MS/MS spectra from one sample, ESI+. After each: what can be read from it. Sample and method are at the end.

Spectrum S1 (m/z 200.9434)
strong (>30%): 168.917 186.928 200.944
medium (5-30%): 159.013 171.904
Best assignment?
Losses from the precursor: CH4O to 168.917. Tentative formulas, best first: C3H6O4PS2+ 0.10. tR 1515 s.

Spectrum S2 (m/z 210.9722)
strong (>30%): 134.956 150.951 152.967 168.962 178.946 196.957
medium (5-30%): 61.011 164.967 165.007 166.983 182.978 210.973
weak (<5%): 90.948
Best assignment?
Likely inorganic or metal-containing ion. Estimated probability 0.80. tR 1509 s.

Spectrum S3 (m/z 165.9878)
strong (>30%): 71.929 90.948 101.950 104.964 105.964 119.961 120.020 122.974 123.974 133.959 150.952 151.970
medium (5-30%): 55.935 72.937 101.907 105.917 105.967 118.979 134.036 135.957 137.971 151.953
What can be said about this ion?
Likely inorganic or metal-containing ion. Estimated probability 0.80. tR 1512 s.

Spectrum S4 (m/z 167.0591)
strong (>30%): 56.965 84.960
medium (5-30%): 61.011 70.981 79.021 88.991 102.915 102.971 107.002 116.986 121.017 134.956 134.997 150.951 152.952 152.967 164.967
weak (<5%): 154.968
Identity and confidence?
Probably not a sample metabolite as such: calcium adduct ion, CaC4H15O4+. Estimated probability 0.80. tR 1511 s.

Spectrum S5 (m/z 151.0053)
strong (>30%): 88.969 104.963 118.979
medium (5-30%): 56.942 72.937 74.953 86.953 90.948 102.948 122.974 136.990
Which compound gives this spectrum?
Likely inorganic or metal-containing ion. Estimated probability 0.80. tR 1517 s.

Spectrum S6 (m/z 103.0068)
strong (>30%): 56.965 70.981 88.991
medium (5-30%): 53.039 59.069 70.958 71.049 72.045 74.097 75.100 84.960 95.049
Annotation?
Probably not a sample metabolite as such: calcium adduct ion, CaC2H7O2+. Estimated probability 0.63. tR 1517 s.

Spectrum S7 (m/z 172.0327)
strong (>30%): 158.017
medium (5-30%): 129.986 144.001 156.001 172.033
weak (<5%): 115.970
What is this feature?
Likely metal adduct ion. Estimated probability 0.56. tR 1511 s.

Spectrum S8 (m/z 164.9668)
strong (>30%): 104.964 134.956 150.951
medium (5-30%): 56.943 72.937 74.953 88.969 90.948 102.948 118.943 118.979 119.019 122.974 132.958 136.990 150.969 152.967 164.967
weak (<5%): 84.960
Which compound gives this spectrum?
Likely inorganic or metal-containing ion. Estimated probability 0.80. tR 1515 s.

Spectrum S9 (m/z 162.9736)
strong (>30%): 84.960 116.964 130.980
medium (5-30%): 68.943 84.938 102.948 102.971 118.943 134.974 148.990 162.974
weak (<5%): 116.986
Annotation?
Likely inorganic or metal-containing ion. Estimated probability 0.80. tR 1513 s.

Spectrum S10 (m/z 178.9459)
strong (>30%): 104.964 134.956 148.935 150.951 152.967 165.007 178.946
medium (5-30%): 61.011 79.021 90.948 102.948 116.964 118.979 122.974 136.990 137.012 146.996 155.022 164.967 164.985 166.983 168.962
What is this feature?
Likely inorganic or metal-containing ion. Estimated probability 0.80. tR 1510 s.

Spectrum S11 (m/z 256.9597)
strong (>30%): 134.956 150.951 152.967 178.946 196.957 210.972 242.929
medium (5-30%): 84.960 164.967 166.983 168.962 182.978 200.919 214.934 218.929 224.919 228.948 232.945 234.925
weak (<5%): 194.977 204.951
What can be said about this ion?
Likely inorganic or metal-containing ion. Estimated probability 0.80. tR 1511 s.

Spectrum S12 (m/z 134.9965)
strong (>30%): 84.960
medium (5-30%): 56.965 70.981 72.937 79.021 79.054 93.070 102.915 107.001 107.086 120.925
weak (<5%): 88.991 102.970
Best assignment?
Likely inorganic or metal-containing ion. Estimated probability 0.80. tR 1508 s.

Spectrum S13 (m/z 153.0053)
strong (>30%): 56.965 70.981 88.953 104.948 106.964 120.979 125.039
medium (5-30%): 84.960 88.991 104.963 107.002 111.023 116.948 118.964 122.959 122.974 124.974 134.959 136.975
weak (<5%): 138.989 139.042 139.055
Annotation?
Likely inorganic or metal-containing ion. Estimated probability 0.80. tR 1511 s.

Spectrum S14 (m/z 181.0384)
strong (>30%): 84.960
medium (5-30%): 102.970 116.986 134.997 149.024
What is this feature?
Likely inorganic or metal-containing ion. Estimated probability 0.80. tR 1514 s.

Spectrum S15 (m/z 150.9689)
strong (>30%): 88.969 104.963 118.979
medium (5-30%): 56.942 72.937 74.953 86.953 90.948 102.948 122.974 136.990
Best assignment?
Likely inorganic or metal-containing ion. Estimated probability 0.80. tR 1514 s.

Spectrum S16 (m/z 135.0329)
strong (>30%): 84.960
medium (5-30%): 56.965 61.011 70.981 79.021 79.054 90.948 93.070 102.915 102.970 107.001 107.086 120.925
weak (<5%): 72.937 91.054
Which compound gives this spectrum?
Probably not a sample metabolite as such: calcium adduct ion, CaC3H11O3+. This scan alone may not settle the call. Estimated probability 0.75. tR 1513 s.

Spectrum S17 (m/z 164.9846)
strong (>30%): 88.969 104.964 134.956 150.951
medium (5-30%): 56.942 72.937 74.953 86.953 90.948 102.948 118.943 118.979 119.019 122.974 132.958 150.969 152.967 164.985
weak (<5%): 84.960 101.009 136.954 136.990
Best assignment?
Likely inorganic or metal-containing ion. Estimated probability 0.80. tR 1514 s.

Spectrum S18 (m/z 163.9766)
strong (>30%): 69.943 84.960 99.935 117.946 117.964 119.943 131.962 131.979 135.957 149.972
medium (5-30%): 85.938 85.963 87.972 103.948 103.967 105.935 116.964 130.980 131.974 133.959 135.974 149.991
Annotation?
Likely inorganic or metal-containing ion. Estimated probability 0.80. tR 1513 s.

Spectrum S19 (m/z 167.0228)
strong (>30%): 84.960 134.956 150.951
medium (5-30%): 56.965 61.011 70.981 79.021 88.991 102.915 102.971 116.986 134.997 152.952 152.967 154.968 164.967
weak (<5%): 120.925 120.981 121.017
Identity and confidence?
Likely inorganic or metal-containing ion. Estimated probability 0.80. tR 1516 s.

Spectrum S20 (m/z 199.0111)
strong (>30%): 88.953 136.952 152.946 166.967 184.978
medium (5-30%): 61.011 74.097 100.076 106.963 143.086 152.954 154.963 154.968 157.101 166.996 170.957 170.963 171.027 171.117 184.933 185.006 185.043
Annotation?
Likely inorganic or metal-containing ion. This scan alone may not settle the call. Estimated probability 0.78. tR 1508 s.

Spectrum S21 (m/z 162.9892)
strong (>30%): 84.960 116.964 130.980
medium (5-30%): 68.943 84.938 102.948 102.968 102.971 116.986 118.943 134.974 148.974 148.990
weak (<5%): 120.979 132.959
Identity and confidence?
Likely inorganic or metal-containing ion. Estimated probability 0.80. tR 1516 s.

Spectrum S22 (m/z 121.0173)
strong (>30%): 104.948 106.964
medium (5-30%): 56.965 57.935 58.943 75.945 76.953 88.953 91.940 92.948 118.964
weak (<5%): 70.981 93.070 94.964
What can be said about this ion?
Likely inorganic or metal-containing ion. Estimated probability 0.80. tR 1514 s.

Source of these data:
Instrument: Q Exactive HF
Extract: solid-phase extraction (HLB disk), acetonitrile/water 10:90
Material: river surface water
Method: LC-HRMS Q Exactive HF, positive mode
Setting: river, Luxembourg monitoring
Title: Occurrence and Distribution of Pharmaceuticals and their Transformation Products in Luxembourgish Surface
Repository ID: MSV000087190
